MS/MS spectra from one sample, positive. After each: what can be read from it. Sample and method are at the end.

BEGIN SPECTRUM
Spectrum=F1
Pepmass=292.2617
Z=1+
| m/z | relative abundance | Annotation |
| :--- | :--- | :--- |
| 58.066 | 13 | C3H8N+ |
| 67.055 | 2 | C5H7+ |
| 81.070 | 4 | C6H9+ |
| 91.054 | 48 | C7H7+ |
| 92.058 | 4 |  |
| 93.070 | 2 | C7H9+ |
| 95.049 | 3 | C6H7O+ |
| 95.086 | 4 | C7H11+ |
| 105.070 | 3 | C8H9+ |
| 119.086 | 2 | C9H11+ |
| 151.112 | 7 | C10H15O+ |
| 166.086 | 8 |  |
| 167.090 | 4 |  |
| 168.102 | 3 |  |
| 200.201 | 25 | C12H26NO+ (loss of C7H8) |
| 201.204 | 3 |  |
| 228.146 | 3 |  |
| 229.159 | 3 |  |
| 246.158 | 3 |  |
| 269.124 | 2 |  |
| 275.200 | 3 |  |
| 292.263 | 100 | precursor |
END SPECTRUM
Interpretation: C19H34NO+; most likely C19H34NO as [M]+. No structure assigned. Class: Benzene and substituted derivatives. Estimated probability 0.89. It comes off at 205 s.
Candidates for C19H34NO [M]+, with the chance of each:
  C[N+](C)(CCCCCCCCCCO)Cc1ccccc1 (in silico) 0.22
  not listed 0.78

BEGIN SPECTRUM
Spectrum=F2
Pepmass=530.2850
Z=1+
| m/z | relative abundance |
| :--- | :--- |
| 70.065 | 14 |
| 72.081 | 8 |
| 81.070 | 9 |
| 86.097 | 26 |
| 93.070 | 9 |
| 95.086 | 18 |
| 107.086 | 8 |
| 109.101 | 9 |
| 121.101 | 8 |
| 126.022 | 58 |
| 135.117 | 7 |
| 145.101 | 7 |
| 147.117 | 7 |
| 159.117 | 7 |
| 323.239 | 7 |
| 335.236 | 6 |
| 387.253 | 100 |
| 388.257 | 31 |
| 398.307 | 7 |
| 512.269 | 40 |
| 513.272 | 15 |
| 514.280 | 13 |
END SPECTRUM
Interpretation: Low-mass fragments fit 159.117 C12H15+, 147.117 C11H15+, 145.101 C11H13+, 135.117 C10H15+, 121.101 C9H13+, 109.101 C8H13+, 107.086 C8H11+, 95.086 C7H11+, 93.070 C7H9+, 86.097 C5H12N+, 81.070 C6H9+, 72.081 C4H10N+, 70.065 C4H8N+. Often a marker: 86.097 (leucine or isoleucine immonium); isomers are possible. No formula scored well. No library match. It comes off at 205 s.

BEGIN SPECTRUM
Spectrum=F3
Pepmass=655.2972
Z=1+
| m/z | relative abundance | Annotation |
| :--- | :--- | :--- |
| 70.065 | 23 | C4H8N+ |
| 72.081 | 14 | C4H10N+ |
| 86.097 | 46 | C5H12N+ |
| 120.081 | 13 | C8H10N+ |
| 126.022 | 34 | C2H8NO3S+ |
| 136.076 | 7 | C8H10NO+ |
| 180.102 | 14 | C10H14NO2+ |
| 199.148 | 8 | C15H19+ |
| 208.064 | 12 | C7H14NO4S+ |
| 209.133 | 14 |  |
| 213.167 | 7 | C13H25S+ |
| 227.143 | 13 | C16H19O+ |
| 227.179 | 7 | C17H23+ |
| 301.157 | 7 |  |
| 319.242 | 21 |  |
| 337.252 | 45 |  |
| 338.255 | 13 |  |
| 462.268 | 100 |  |
| 463.270 | 31 |  |
| 480.279 | 30 |  |
| 481.281 | 8 |  |
| 498.289 | 9 |  |
END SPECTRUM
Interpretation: Tentative composition C28H51N2O11S2+. This scan alone may not settle the call. Estimated probability 0.71. It comes off at 205 s.

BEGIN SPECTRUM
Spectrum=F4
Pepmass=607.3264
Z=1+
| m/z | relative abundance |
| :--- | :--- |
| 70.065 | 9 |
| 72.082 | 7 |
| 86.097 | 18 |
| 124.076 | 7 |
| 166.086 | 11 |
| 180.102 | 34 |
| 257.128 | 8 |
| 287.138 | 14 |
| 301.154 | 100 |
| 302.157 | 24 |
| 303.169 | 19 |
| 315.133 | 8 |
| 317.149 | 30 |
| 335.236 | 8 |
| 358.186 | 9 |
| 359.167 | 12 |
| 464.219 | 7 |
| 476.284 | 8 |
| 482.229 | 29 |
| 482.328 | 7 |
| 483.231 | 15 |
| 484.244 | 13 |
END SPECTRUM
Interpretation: Low-mass fragments fit 86.097 C5H12N+, 72.082 C4H10N+, 70.065 C4H8N+. Often a marker: 86.097 (leucine or isoleucine immonium); isomers are possible. No formula scored well. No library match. It comes off at 206 s.

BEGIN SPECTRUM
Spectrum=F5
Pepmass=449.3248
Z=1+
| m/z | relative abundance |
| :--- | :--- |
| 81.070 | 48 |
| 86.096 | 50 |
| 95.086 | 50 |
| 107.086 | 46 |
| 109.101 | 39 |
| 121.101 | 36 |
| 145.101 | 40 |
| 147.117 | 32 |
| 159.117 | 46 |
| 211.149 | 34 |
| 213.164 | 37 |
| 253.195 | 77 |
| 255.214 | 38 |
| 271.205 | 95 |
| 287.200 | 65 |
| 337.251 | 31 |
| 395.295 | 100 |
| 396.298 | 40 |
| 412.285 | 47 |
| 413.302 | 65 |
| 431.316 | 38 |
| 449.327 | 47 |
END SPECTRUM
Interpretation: Neutral losses: H2O to 431.316, 2 H2O to 413.302, 3 H2O to 395.295. Low-mass fragments fit 159.117 C12H15+, 147.117 C11H15+, 145.101 C11H13+, 121.101 C9H13+, 109.101 C8H13+, 107.086 C8H11+, 95.086 C7H11+, 86.096 C5H12N+, 81.070 C6H9+. Often a marker: 86.096 (leucine or isoleucine immonium); isomers are possible. No formula scored well. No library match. It comes off at 207 s.

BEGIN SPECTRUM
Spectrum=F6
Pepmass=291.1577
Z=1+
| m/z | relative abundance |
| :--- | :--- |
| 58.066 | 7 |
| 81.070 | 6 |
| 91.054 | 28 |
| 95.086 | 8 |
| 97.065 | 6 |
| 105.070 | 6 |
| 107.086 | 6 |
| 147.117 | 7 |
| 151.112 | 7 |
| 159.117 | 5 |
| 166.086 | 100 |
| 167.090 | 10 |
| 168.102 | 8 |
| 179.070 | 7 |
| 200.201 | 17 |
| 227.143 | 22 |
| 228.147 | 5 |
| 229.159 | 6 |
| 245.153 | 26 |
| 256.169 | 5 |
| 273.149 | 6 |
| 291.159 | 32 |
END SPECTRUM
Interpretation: Composition C17H23O4+; not identified further. Much of the strong signal is not assigned to this ion. It comes off at 207 s.

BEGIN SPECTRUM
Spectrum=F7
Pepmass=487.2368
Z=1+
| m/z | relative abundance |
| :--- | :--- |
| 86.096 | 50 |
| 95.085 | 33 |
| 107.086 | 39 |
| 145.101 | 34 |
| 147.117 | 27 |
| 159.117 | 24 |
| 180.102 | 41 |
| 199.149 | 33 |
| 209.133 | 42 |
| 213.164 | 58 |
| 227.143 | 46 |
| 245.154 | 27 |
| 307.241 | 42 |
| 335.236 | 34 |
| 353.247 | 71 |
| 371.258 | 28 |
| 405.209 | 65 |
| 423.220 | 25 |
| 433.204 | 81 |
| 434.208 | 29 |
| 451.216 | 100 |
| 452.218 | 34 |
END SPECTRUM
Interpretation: Neutral losses: 2 H2O to 451.216, 3 H2O to 433.204, CH2O2 + H2O to 423.220. Low-mass fragments fit 159.117 C12H15+, 147.117 C11H15+, 145.101 C11H13+, 107.086 C8H11+, 95.085 C7H11+, 86.096 C5H12N+. Often a marker: 86.096 (leucine or isoleucine immonium); isomers are possible. Candidate ion formulas, none certain: C25H35N4O4S+ 0.09. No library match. It comes off at 207 s.

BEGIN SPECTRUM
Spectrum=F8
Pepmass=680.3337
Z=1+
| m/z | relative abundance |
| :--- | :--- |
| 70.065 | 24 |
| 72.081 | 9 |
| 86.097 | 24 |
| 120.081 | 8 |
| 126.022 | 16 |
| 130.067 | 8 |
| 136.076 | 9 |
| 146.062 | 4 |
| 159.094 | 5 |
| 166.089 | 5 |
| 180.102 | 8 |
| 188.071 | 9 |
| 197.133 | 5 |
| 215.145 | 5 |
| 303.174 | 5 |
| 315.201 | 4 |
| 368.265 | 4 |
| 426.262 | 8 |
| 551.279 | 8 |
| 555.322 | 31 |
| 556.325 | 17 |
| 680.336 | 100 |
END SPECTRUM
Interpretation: Low-mass fragments fit 120.081 C8H10N+, 86.097 C5H12N+, 72.081 C4H10N+, 70.065 C4H8N+. Often a marker: 120.081 (phenylalanine immonium), 86.097 (leucine or isoleucine immonium), 70.065 (proline immonium); isomers are possible. No formula scored well. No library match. It comes off at 207 s.

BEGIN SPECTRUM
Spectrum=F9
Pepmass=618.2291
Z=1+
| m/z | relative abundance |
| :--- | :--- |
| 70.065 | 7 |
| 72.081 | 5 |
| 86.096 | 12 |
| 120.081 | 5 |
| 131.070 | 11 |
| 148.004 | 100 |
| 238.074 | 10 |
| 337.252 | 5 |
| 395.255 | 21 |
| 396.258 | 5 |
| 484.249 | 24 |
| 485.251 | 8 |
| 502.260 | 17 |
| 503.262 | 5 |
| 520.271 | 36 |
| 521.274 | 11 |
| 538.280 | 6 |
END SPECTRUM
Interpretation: Low-mass fragments fit 86.096 C5H12N+, 70.065 C4H8N+. No formula scored well. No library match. It comes off at 208 s.

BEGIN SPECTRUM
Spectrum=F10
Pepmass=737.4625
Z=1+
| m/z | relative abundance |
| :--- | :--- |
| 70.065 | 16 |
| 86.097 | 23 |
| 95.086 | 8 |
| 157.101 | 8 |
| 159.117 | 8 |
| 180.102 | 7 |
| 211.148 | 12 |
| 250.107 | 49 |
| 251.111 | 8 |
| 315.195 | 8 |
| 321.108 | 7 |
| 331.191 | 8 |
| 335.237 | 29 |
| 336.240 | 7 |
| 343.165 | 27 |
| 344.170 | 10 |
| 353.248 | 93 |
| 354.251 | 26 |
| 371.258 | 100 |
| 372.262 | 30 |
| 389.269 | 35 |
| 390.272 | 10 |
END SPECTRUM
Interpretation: Low-mass fragments fit 159.117 C12H15+, 157.101 C12H13+, 95.086 C7H11+, 86.097 C5H12N+, 70.065 C4H8N+. Often a marker: 86.097 (leucine or isoleucine immonium), 70.065 (proline immonium); isomers are possible. No formula scored well. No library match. It comes off at 208 s.

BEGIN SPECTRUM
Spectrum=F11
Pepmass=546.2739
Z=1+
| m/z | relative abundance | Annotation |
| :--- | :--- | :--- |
| 76.040 | 26 | C2H6NO2+ |
| 81.070 | 6 | C6H9+ |
| 86.097 | 6 | C5H12N+ |
| 107.086 | 7 | C8H11+ |
| 158.081 | 19 | C7H12NO3+ |
| 159.117 | 9 | C12H15+ |
| 199.148 | 10 | C15H19+ |
| 209.133 | 20 | C16H17+ |
| 211.149 | 7 | C16H19+ |
| 213.164 | 14 | C16H21+ |
| 225.164 | 6 | C17H21+ |
| 227.143 | 15 | C16H19O+ |
| 227.179 | 9 | C17H23+ |
| 241.195 | 7 | C18H25+ |
| 319.242 | 30 | C24H31+ |
| 320.245 | 9 |  |
| 337.252 | 58 | C24H33O+ |
| 338.256 | 17 |  |
| 412.285 | 100 | C23H40O6+• |
| 413.288 | 32 |  |
| 430.296 | 24 | C23H44NO4S+ |
| 431.300 | 8 |  |
END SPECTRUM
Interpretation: Tentatively CC(CCC(=O)NCC(=O)O)C1CCC2C3C(O)CC4CC(OS(=O)(=O)O)CCC4(C)C3CC(O)C12C or a related isomer (C26H43NO9S, [M+H]+). Class: Steroids and steroid derivatives. Estimated probability 0.52. It comes off at 209 s.
Candidates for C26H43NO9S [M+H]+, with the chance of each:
  CC(CCC(=O)NCC(=O)O)C1CCC2C3C(O)CC4CC(OS(=O)(=O)O)CCC4(C)C3CC(O)C12C 0.20
  CC(CCC(=O)NCC(=O)O)C1CCC2C3C(OS(=O)(=O)O)CC4CC(O)CCC4(C)C3CC(O)C12C 0.06
  not listed 0.74

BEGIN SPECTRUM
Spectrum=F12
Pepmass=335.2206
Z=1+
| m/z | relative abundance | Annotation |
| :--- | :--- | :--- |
| 81.070 | 28 | C6H9+ |
| 93.070 | 26 | C7H9+ |
| 95.085 | 46 | C7H11+ |
| 109.101 | 42 | C8H13+ |
| 121.101 | 32 | C9H13+ |
| 133.101 | 29 | C10H13+ |
| 138.091 | 60 |  |
| 147.117 | 43 | C11H15+ |
| 159.117 | 28 | C12H15+ |
| 164.071 | 100 |  |
| 193.123 | 30 | C12H17O2+ |
| 208.097 | 91 |  |
| 241.195 | 32 | C18H25+ (loss of C2H6O4) |
| 253.195 | 37 | C19H25+ (loss of CH6O4) |
| 259.205 | 68 | C18H27O+ (loss of C2H4O3) |
| 271.205 | 65 | C19H27O+ (loss of CH2O2 + H2O) |
| 273.189 | 33 |  |
| 287.200 | 47 | C19H27O2+ (loss of CH4O2) |
| 289.215 | 84 | C19H29O2+ (loss of CH2O2) |
| 299.199 | 27 | C20H27O2+ (loss of 2 H2O) |
| 305.210 | 58 | C19H29O3+ (loss of CH2O) |
| 317.216 | 27 |  |
END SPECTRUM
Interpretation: C20H31O4+; most likely C20H30O4 as [M+H]+. No structure assigned. Estimated probability 0.81. It comes off at 209 s.

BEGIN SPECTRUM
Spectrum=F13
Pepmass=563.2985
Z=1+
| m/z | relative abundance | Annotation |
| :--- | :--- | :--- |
| 70.065 | 13 | C4H8N+ |
| 72.081 | 7 | C4H10N+ |
| 76.040 | 15 | C2H6NO2+ |
| 86.097 | 25 | C5H12N+ |
| 120.081 | 12 | C8H10N+ |
| 158.081 | 12 | C7H12NO3+ |
| 159.117 | 7 | C12H15+ |
| 199.148 | 8 | C15H19+ |
| 209.133 | 12 |  |
| 213.164 | 10 | C16H21+ |
| 227.143 | 11 | C16H19O+ |
| 319.242 | 23 |  |
| 320.245 | 7 |  |
| 337.252 | 48 |  |
| 338.255 | 14 |  |
| 412.285 | 100 | C23H40O6+• |
| 413.288 | 31 |  |
| 430.296 | 51 | C23H44NO4S+ |
| 431.314 | 20 | C22H43N2O6+ |
| 448.306 | 25 |  |
| 449.309 | 10 |  |
| 484.364 | 6 |  |
END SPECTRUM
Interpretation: Tentatively CC(CCC(=O)NCC(=O)O)C1CCC2C3C(O)CC4CC(OS(=O)(=O)O)CCC4(C)C3CC(O)C12C or a related isomer (C26H43NO9S, [M+NH4]+). Class: Steroids and steroid derivatives. Estimated probability 0.52. It comes off at 210 s.
Candidates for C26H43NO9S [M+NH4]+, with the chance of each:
  CC(CCC(=O)NCC(=O)O)C1CCC2C3C(O)CC4CC(OS(=O)(=O)O)CCC4(C)C3CC(O)C12C 0.27
  CC(CCC(=O)NCC(=O)O)C1CCC2C3C(OS(=O)(=O)O)CC4CC(O)CCC4(C)C3CC(O)C12C 0.08
  not listed 0.65

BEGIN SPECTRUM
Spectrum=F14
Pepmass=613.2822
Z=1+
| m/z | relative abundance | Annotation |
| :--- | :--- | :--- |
| 86.097 | 5 | C5H12N+ |
| 126.022 | 43 | C2H8NO3S+ |
| 159.117 | 9 | C12H15+ |
| 199.148 | 7 | C15H19+ |
| 208.064 | 14 | C7H14NO4S+ |
| 209.133 | 15 |  |
| 213.164 | 8 | C16H21+ |
| 227.143 | 18 | C16H19O+ |
| 227.178 | 5 | C17H23+ |
| 241.159 | 4 | C17H21O+ |
| 319.242 | 24 |  |
| 320.245 | 7 |  |
| 337.252 | 54 |  |
| 338.255 | 15 |  |
| 462.268 | 100 |  |
| 463.271 | 33 |  |
| 464.269 | 6 | C22H42NO7S+ |
| 480.278 | 52 |  |
| 481.282 | 19 |  |
| 498.289 | 17 | C23H48NO6S2+ |
| 499.292 | 6 |  |
| 516.300 | 6 | C26H46NO7S+ (loss of H3NO3S) |
END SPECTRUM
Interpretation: Tentatively 3-Sulfocholyltaurine, CC(CCC(=O)NCCS(=O)(=O)O)C1CCC2C3C(O)CC4CC(OS(=O)(=O)O)CCC4(C)C3CC(O)C12C or a related isomer (C26H45NO10S2, [M+NH4]+). Class: Steroids and steroid derivatives. Estimated probability 0.52. It comes off at 210 s.
Candidates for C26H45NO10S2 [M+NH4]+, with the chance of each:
  3-Sulfocholyltaurine, CC(CCC(=O)NCCS(=O)(=O)O)C1CCC2C3C(O)CC4CC(OS(=O)(=O)O)CCC4(C)C3CC(O)C12C 0.28
  CC(CCC(=O)NCCS(=O)(=O)O)C1CCC2C3C(OS(=O)(=O)O)CC4CC(O)CCC4(C)C3CC(O)C12C 0.14
  CC(CCC(=O)NCCS(=O)(=O)O)C1CCC2C3C(O)CC4CC(O)CCC4(C)C3CC(OS(=O)(=O)O)C12C (in silico) 0.03
  not listed 0.55

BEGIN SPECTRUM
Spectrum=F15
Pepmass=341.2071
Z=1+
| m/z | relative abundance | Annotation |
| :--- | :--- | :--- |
| 69.070 | 4 | C5H9+ |
| 86.096 | 8 | C5H12N+ |
| 114.055 | 42 | C5H8NO2+ |
| 182.118 | 100 | C10H16NO2+ |
| 183.121 | 12 |  |
| 295.201 | 6 | C16H27N2O3+ (loss of CH2O2) |
END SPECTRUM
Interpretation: C17H29N2O5+; most likely C17H28N2O5 as [M+H]+. No structure assigned. Class: Carboxylic acids and derivatives. This scan alone may not settle the call. Estimated probability 0.84. It comes off at 210 s.

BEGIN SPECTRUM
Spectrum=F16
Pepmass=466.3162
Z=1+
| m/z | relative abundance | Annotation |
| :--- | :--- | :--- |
| 76.040 | 100 | C2H6NO2+ |
| 76.076 | 23 | C3H10NO+ |
| 81.070 | 25 | C6H9+ |
| 95.086 | 20 | C7H11+ |
| 139.050 | 21 |  |
| 147.117 | 25 | C11H15+ |
| 158.081 | 30 | C7H12NO3+ |
| 159.117 | 39 | C12H15+ |
| 161.133 | 39 | C12H17+ |
| 173.133 | 20 | C13H17+ |
| 199.149 | 25 | C15H19+ |
| 209.133 | 20 | C16H17+ |
| 213.164 | 21 | C16H21+ |
| 299.138 | 23 | C14H21NO6+• |
| 319.242 | 52 | C24H31+ |
| 337.252 | 92 | C24H33O+ |
| 338.255 | 25 |  |
| 355.264 | 24 | C24H35O2+ |
| 412.284 | 100 | C26H38NO3+ (loss of 3 H2O) |
| 413.297 | 33 |  |
| 430.294 | 58 | C26H40NO4+ (loss of 2 H2O) |
| 431.308 | 21 |  |
END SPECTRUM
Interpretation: [M+H]+ of C26H43NO6; best candidate, uncertain: glycohyocholic acid, CC(CCC(=O)NCC(=O)O)C1CCC2C3C(O)C(O)C4CC(O)CCC4(C)C3CCC12C. Class: Steroids and steroid derivatives. Estimated probability 0.67. It comes off at 211 s.
Candidates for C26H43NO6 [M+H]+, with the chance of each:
  glycohyocholic acid, CC(CCC(=O)NCC(=O)O)C1CCC2C3C(O)C(O)C4CC(O)CCC4(C)C3CCC12C 0.67
  not listed 0.33

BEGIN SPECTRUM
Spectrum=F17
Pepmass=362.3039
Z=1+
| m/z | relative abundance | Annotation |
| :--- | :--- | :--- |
| 58.066 | 12 | C3H8N+ |
| 81.070 | 12 | C6H9+ |
| 91.054 | 49 | C7H7+ |
| 95.086 | 9 | C7H11+ |
| 107.086 | 10 | C8H11+ |
| 109.101 | 11 | C8H13+ |
| 121.101 | 9 | C9H13+ |
| 124.076 | 13 | C7H10NO+ |
| 147.117 | 9 | C11H15+ |
| 159.117 | 15 | C12H15+ |
| 161.133 | 8 | C12H17+ |
| 166.086 | 9 | C9H12NO2+ |
| 253.195 | 26 |  |
| 254.248 | 10 | C16H32NO+ |
| 270.242 | 18 | C16H32NO2+ (loss of C7H8) |
| 281.153 | 24 |  |
| 327.161 | 11 |  |
| 327.231 | 56 |  |
| 328.234 | 10 |  |
| 344.187 | 12 |  |
| 345.242 | 12 |  |
| 362.305 | 100 | precursor |
END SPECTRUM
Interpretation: Composition C23H40NO2+; not identified further. Estimated probability 0.99. It comes off at 211 s.

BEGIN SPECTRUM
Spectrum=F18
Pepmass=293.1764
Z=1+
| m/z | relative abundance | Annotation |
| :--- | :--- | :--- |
| 81.070 | 25 | C6H9+ |
| 93.070 | 14 | C7H9+ |
| 95.085 | 26 | C7H11+ |
| 105.070 | 14 | C8H9+ |
| 107.085 | 17 | C8H11+ |
| 109.101 | 18 | C8H13+ |
| 119.086 | 15 | C9H11+ |
| 123.117 | 19 | C9H15+ |
| 135.117 | 13 | C10H15+ |
| 145.101 | 14 | C11H13+ |
| 151.112 | 28 | C10H15O+ |
| 159.117 | 16 | C12H15+ |
| 168.102 | 20 |  |
| 201.164 | 15 | C15H21+ (loss of C2H4O4) |
| 211.148 | 19 | C16H19+ (loss of CH6O4) |
| 229.159 | 67 | C16H21O+ (loss of CH2O2 + H2O) |
| 230.162 | 16 |  |
| 247.169 | 100 | C16H23O2+ (loss of CH2O2) |
| 248.172 | 25 |  |
| 275.163 | 46 | C17H23O3+ (loss of H2O) |
| 276.173 | 13 | C17H24O3+• |
| 293.180 | 18 |  |
END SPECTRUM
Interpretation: Composition C17H25O4+; not identified further. This scan alone may not settle the call. Estimated probability 0.93. It comes off at 212 s.

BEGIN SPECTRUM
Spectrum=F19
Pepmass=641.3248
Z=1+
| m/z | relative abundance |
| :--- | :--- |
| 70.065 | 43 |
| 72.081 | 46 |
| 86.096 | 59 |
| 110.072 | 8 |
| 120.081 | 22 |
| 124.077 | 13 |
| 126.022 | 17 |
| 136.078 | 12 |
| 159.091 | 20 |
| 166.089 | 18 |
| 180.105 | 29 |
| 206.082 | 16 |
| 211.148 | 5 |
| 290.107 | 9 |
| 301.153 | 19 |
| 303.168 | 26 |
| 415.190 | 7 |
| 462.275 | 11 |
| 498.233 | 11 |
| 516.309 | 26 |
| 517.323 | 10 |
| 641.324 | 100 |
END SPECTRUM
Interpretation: Low-mass fragments fit 159.091 C10H11N2+, 120.081 C8H10N+, 86.096 C5H12N+, 72.081 C4H10N+, 70.065 C4H8N+. Often a marker: 159.091 (tryptophan immonium), 120.081 (phenylalanine immonium), 86.096 (leucine or isoleucine immonium); isomers are possible. No formula scored well. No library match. It comes off at 212 s.

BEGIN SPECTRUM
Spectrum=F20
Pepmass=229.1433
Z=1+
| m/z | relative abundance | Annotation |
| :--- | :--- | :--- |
| 67.055 | 8 | C5H7+ |
| 69.070 | 6 | C5H9+ |
| 81.070 | 25 | C6H9+ |
| 86.096 | 8 |  |
| 91.054 | 10 | C7H7+ |
| 95.087 | 6 | C7H11+ |
| 97.065 | 8 | C6H9O+ |
| 105.071 | 17 | C8H9+ |
| 107.086 | 8 | C8H11+ |
| 116.072 | 5 |  |
| 119.086 | 17 | C9H11+ |
| 121.101 | 15 | C9H13+ |
| 123.117 | 21 | C9H15+ |
| 133.102 | 7 | C10H13+ (loss of C2H8O4) |
| 147.117 | 94 | C11H15+ (loss of CH6O4) |
| 148.120 | 14 |  |
| 157.101 | 19 | C12H13+ (loss of H8O4) |
| 165.127 | 46 | C11H17O+ (loss of CH2O2 + H2O) |
| 166.131 | 8 |  |
| 175.112 | 22 | C12H15O+ (loss of 3 H2O) |
| 193.123 | 10 | C12H17O2+ (loss of 2 H2O) |
| 229.143 | 100 | precursor |
END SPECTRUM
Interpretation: Likely the lipid FA 12:2;O2 (C12H20O4, [M+H]+). Estimated probability 0.77. It comes off at 214 s.

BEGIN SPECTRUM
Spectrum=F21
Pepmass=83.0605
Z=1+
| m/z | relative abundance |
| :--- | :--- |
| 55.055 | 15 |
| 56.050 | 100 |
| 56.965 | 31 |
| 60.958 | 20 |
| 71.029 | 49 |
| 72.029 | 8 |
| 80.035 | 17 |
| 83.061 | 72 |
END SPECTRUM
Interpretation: Composition C4H7N2+; not identified further. This scan alone may not settle the call. It comes off at 214 s.

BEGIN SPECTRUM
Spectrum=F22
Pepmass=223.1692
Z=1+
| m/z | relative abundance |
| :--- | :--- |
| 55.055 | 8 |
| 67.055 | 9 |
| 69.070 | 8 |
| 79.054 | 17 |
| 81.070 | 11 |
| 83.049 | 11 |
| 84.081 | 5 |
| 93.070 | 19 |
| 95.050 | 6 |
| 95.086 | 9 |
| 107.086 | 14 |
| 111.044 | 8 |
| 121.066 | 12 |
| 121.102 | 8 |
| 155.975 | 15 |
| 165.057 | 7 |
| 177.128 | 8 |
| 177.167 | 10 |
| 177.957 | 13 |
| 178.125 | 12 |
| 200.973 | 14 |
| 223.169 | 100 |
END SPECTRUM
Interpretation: Neutral losses: C2H6O to 177.128. Low-mass fragments fit 121.102 C9H13+, 107.086 C8H11+, 95.086 C7H11+, 95.050 C6H7O+, 93.070 C7H9+, 81.070 C6H9+, 79.054 C6H7+, 69.070 C5H9+, 67.055 C5H7+, 55.055 C4H7+. No formula scored well. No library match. It comes off at 214 s.

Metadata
Source: Mus musculus
Mass spectrometer: Q-Exactive
Preparation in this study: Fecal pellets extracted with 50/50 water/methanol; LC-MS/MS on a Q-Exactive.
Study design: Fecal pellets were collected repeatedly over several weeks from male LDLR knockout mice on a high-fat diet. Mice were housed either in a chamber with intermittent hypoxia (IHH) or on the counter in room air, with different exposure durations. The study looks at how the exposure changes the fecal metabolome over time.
Time: collection 11
Cage: 8
Genotype: LDLR knockout
Extract: 50/50 water/methanol
Medium: high-fat diet
Dose: 6 weeks
Setting: On counter
Treatment: room air control
Latitude and longitude as deposited: 32.84 N, 117.26 W
Material: feces
Project: Mouse Fecal Metabolites
